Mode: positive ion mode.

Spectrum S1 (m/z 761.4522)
{89.0599, 11} (C4H9O2+)
{215.1275, 100} (C11H19O4+)
{216.1343, 10}
{241.1340, 10}
{259.1581, 9}
{303.1804, 16} (C15H27O6+)
{373.2255, 11}
{392.2197, 8}
{743.4471, 28}
{761.4464, 25} (C35H69O17+ precursor)
Interpretation: Ion C35H69O17+, likely [M+H]+ of C35H68O17; structure open. A better scan would help confirm this. RT = 244 s.
Structure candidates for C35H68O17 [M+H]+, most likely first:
  O=C(O)CCCCCCCC(=O)OCCOCCOCCOCCOCCOCCOCCOCCOCCOCCOCCOCCOCCO (in silico) 15%
  something else 85%

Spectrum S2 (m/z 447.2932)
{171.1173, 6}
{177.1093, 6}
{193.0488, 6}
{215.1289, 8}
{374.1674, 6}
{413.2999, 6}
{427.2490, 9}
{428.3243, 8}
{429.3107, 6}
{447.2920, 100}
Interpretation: Tentative composition C21H44NaO8+. This ion alone may not settle the call. RT = 247 s

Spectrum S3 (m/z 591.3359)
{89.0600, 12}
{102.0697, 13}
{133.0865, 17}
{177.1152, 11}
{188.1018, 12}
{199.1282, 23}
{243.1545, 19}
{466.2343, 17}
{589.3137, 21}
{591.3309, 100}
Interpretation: Low-mass fragments fit 89.0600 C4H9O2+. Formula: undetermined. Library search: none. RT = 251 s

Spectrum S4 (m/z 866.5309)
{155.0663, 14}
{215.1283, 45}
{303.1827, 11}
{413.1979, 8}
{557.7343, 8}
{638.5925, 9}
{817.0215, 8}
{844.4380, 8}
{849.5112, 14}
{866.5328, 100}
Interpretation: Composition C39H80NO19+; not identified further. A better scan would help confirm this. RT = 247 s

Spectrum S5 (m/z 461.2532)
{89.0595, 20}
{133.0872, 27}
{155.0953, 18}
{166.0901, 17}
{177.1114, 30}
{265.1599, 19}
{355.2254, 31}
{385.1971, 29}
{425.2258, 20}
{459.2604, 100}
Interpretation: Tentative composition C26H37O7+. A better scan would help confirm this. RT = 240 s

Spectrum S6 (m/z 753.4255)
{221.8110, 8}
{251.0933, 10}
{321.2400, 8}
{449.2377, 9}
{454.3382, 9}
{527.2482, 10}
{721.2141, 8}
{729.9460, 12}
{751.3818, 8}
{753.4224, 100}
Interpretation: Tentative composition C34H66NaO16+. This ion alone may not settle the call. RT = 255 s

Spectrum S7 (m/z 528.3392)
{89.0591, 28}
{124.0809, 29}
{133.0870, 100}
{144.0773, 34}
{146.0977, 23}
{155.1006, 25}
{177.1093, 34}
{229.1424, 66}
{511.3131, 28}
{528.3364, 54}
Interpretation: Tentative composition C24H50NO11+. A better scan would help confirm this. RT = 245 s

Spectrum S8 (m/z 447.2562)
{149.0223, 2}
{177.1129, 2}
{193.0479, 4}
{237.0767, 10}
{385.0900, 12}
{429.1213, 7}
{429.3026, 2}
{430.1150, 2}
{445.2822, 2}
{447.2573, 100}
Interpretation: Tentative composition C20H40NaO9+. This ion alone may not settle the call. RT = 254 s

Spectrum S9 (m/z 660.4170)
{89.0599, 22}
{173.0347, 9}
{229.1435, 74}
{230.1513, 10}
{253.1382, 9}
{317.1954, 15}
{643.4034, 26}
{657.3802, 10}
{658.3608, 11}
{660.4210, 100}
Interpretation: Low-mass fragments fit 89.0599 C4H9O2+. Formula: undetermined. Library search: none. RT = 251 s

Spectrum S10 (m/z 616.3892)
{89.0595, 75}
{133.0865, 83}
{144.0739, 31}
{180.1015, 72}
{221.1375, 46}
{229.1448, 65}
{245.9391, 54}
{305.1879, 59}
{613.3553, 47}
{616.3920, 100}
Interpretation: Tentative composition C28H58NO13+. A better scan would help confirm this. RT = 250 s

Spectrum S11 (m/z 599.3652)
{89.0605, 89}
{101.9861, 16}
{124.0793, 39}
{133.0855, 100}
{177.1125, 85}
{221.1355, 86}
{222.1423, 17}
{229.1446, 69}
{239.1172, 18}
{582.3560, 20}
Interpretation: Tentative composition C28H55O13+. A better scan would help confirm this. RT = 250 s

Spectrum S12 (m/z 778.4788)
{89.0594, 14} (C4H9O2+)
{133.0862, 9}
{215.1278, 100} (C11H19O4+)
{216.1304, 13}
{241.1447, 7}
{259.1592, 16}
{304.1776, 7}
{435.2527, 7}
{761.4664, 8}
{778.4786, 96} (C35H72NO17+ precursor)
Interpretation: Ion C35H72NO17+, likely [M+NH4]+ of C35H68O17; structure open. A better scan would help confirm this. RT = 243 s.
Structure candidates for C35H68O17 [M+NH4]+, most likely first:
  O=C(O)CCCCCCCC(=O)OCCOCCOCCOCCOCCOCCOCCOCCOCCOCCOCCOCCOCCO (in silico) 18%
  something else 82%

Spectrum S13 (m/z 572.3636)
{89.0583, 14}
{133.0851, 41}
{177.1126, 15} (C8H17O4+)
{210.1151, 15}
{229.1430, 100} (C12H21O4+)
{273.1678, 12} (C14H25O5+)
{317.1971, 11}
{538.3187, 16} (C25H48NO11+)
{555.3240, 16}
{572.3720, 43}
Interpretation: Tentative composition C26H54NO12+. A better scan would help confirm this. RT = 247 s

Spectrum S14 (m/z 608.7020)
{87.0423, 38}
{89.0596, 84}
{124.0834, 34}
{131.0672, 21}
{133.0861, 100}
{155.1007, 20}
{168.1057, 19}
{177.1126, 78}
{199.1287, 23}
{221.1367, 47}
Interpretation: Low-mass fragments fit 89.0596 C4H9O2+. Formula: undetermined. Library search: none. RT = 239 s

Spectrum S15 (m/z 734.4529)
{89.0602, 13} (C4H9O2+)
{91.0755, 6} (C4H11O2+)
{133.0873, 8}
{215.1282, 85} (C11H19O4+)
{216.1311, 11}
{259.1527, 17} (C13H23O5+)
{303.1829, 13} (C18H25NO3+•)
{347.2101, 10} (C20H29NO4+•)
{717.4318, 13}
{734.4527, 100} (C33H68NO16+ precursor)
Interpretation: Ion C33H68NO16+, likely [M+NH4]+ of C33H64O16; structure open. RT = 242 s.
Structure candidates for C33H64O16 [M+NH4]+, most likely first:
  O=C(O)CCCCCCCC(=O)OCCOCCOCCOCCOCCOCCOCCOCCOCCOCCOCCOCCO (in silico) 19%
  something else 81%

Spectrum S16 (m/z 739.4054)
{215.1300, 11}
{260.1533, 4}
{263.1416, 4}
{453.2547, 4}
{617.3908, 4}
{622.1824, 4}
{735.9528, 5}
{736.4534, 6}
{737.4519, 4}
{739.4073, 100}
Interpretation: Tentative composition C33H64NaO16+. This ion alone may not settle the call. RT = 244 s

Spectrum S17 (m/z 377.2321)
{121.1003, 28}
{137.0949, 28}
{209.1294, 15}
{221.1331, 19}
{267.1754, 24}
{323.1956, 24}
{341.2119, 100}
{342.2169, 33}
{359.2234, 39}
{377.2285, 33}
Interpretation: Ion C22H33O5+, likely [M+H]+ of C22H32O5; structure open. RT = 247 s

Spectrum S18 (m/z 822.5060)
{133.0848, 12}
{215.1297, 76} (C14H17NO+•)
{216.1320, 9}
{259.1527, 14} (C13H23O5+)
{303.1763, 7}
{520.9037, 6}
{683.1737, 6}
{805.4706, 8}
{819.4194, 5}
{822.5037, 100} (C37H76NO18+ precursor)
Interpretation: Composition C37H76NO18+; not identified further. A better scan would help confirm this. RT = 245 s

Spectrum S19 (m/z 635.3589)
{87.0433, 10} (C4H7O2+)
{89.0591, 21} (C4H9O2+)
{133.0864, 46}
{177.1133, 37}
{199.1294, 16} (C9H20NaO3+)
{221.1394, 9}
{243.1563, 13} (C11H24NaO4+)
{317.7162, 7}
{632.3666, 8}
{635.3605, 100} (C29H56NaO13+ precursor)
Interpretation: Ion C29H56NaO13+, likely [M+Na]+ of C29H56O13; structure open. This ion alone may not settle the call. RT = 252 s

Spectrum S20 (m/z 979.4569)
{115.0392, 18} (C5H7O3+)
{133.0489, 18} (C5H9O4+)
{277.0963, 12}
{437.3384, 28} (C30H45O2+)
{455.3501, 46} (C30H47O3+)
{473.3616, 100} (C30H49O4+)
{474.3718, 31}
{475.3794, 13}
{767.4444, 14}
{899.4971, 34} (C46H75O17+)
Interpretation: [M+H]+ of C46H74O20S; a weak lead is Bacopaside I, CC(C)=CC1COC23CC4(CO2)C(CCC2C5(C)CCC(OC6OCC(O)C(OC7OC(COS(=O)(=O)O)C(O)C(O)C7O)C6OC6OC(CO)C(O)C6O)C(C)(C)C5CCC24C)C3C1(C)O or something close to it. Likely class: Prenol lipids. RT = 256 s.
Structure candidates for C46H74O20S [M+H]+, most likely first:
  Bacopaside I, CC(C)=CC1COC23CC4(CO2)C(CCC2C5(C)CCC(OC6OCC(O)C(OC7OC(COS(=O)(=O)O)C(O)C(O)C7O)C6OC6OC(CO)C(O)C6O)C(C)(C)C5CCC24C)C3C1(C)O 52%
  CC(C)=CC1COC23CC4(CO2)C(CCC2C5(C)CCC(OC6OCC(O)C(OC7OC(COS(=O)(=O)O)C(O)C(O)C7O)C6OC6OCC(O)C(O)C6O)C(C)(C)C5CCC24C)C3C1(C)O 6%
  CC(C)=CC1COC23CC4(CO2)C(CCC2C5(C)CCC(OC6OCC(O)C(OC7OC(COS(=O)(=O)O)C(O)C(O)C7OC7OCC(O)C(O)C7O)C6O)C(C)(C)C5CCC24C)C3C1(C)O 6%
  CC(C)=CC1CC(C)(O)C2C3CCC4C5(C)CCC(OC6OCC(O)C(OC7OC(COS(=O)(=O)O)C(O)C(O)C7O)C6OC6OC(CO)C(O)C6O)C(C)(C)C5CCC4(C)C34COC2(C4)O1 5%
  something else 31%

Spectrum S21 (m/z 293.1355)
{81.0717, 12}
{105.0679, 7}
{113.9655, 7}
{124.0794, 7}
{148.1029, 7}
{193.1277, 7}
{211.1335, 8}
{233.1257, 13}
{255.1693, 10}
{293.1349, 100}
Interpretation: Tentative composition C14H22NaO5+. A better scan would help confirm this. RT = 253 s

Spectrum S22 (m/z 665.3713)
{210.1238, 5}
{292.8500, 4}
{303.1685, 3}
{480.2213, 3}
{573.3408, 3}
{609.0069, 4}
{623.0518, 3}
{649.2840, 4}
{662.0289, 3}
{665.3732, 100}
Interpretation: Tentative composition C32H57O14+. A better scan would help confirm this. RT = 251 s

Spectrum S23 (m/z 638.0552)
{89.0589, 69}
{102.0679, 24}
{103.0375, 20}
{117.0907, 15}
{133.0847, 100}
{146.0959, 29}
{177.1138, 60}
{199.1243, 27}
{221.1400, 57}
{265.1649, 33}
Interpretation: Low-mass fragments fit 146.0959 C10H12N+, 89.0589 C4H9O2+. Formula: undetermined. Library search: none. RT = 241 s

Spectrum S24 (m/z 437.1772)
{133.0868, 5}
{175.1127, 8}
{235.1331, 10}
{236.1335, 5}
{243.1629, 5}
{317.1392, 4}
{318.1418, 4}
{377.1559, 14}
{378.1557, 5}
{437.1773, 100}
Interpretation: Tentative composition C20H30NaO9+. RT = 256 s

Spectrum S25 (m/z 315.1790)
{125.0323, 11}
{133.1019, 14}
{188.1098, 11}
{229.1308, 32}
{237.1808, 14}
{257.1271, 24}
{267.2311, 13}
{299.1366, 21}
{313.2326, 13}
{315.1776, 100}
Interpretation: Formula: undetermined. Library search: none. RT = 243 s

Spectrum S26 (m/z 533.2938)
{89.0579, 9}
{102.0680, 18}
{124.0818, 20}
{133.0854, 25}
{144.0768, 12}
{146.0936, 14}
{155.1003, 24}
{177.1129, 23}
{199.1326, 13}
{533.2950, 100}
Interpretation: Tentative composition C26H45O11+. A better scan would help confirm this. RT = 245 s

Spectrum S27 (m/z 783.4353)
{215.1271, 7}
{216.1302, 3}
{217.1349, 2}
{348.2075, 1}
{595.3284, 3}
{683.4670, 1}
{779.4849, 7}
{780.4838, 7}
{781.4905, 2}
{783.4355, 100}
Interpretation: Composition C35H68NaO17+; not identified further. This ion alone may not settle the call. RT = 243 s

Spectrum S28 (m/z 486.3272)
{89.0624, 4}
{133.0874, 5}
{134.0895, 3}
{143.1056, 100} (C8H15O2+)
{144.1128, 5}
{166.0910, 3}
{177.1140, 7}
{469.3043, 30}
{470.3002, 7}
{486.3285, 44} (C22H48NO10+ precursor)
Interpretation: Tentative composition C22H48NO10+. This ion alone may not settle the call. RT = 258 s

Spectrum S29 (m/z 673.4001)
{89.0600, 6} (C4H9O2+)
{133.0864, 22}
{197.1190, 9}
{215.1282, 100} (C11H19O4+)
{259.1517, 12}
{303.1819, 17}
{479.2855, 6} (C23H43O10+)
{655.3838, 22}
{656.3690, 5}
{673.3968, 13} (C31H61O15+ precursor)
Interpretation: Tentative composition C31H61O15+. A better scan would help confirm this. RT = 240 s.
Structure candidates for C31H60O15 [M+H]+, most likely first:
  C#CCOCCOCCOCCOCCOCCOCCOCCOCCOCCOCCOCCOCCOCCOCCO 10%
  something else 90%

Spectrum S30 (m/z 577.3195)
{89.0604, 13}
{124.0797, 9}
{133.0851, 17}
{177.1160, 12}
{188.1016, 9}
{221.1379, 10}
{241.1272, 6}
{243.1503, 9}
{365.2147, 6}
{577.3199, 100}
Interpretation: Tentative composition C28H49O12+. A better scan would help confirm this. RT = 248 s

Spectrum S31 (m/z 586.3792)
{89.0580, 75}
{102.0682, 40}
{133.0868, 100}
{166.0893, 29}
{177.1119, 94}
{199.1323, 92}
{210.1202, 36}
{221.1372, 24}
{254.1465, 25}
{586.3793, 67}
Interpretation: Tentative composition C27H56NO12+. A better scan would help confirm this. RT = 249 s

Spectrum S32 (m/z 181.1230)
{124.0512, 7} (C7H8O2+•)
{135.1147, 7}
{141.9814, 7}
{163.1118, 17} (C11H15O+)
{177.9541, 5}
{181.1225, 100} (C11H17O2+ precursor)
Interpretation: Ion C11H17O2+, likely [M+H]+ of C11H16O2; structure open. RT = 252 s.
Structure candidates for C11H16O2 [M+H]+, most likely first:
  Dihydroactinidiolide, CC1(C)CCCC2(C)OC(=O)C=C12 48%
  4-cyclohexyl-4-methyl-3-methylideneoxetan-2-one, C=C1C(=O)OC1(C)C1CCCCC1 4%
  3a,7a-dimethyl-3,5,6,7-tetrahydro-2H-indene-1,4-dione, CC12CCCC(=O)C1(C)CCC2=O 3%
  something else 45%

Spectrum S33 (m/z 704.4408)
{177.1185, 23}
{180.1020, 15} (C10H14NO2+)
{211.1308, 15}
{229.1448, 100} (C15H19NO+•)
{230.1441, 13}
{278.1821, 11}
{421.2437, 13}
{687.4166, 12} (C32H63O15+)
{688.4101, 18} (C31H62NO15+)
{704.4451, 86} (C32H66NO15+ precursor)
Interpretation: Tentative composition C32H66NO15+. A better scan would help confirm this. RT = 253 s

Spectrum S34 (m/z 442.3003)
{89.0611, 4}
{131.0690, 6} (C6H11O3+)
{143.1065, 100} (C8H15O2+)
{144.1136, 4}
{346.6878, 3}
{359.1740, 4}
{371.1861, 3}
{406.3186, 3}
{425.2755, 27} (C20H41O9+)
{442.3017, 13} (C20H44NO9+ precursor)
Interpretation: Tentative composition C20H44NO9+. This ion alone may not settle the call. RT = 255 s

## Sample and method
Sample origin: Homo sapiens
Instrument: maXis
Study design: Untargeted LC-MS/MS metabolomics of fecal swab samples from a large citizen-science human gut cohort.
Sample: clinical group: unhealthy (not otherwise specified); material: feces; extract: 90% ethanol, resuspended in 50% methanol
Project: AmericanGut3K dataset
Tags: Fecal
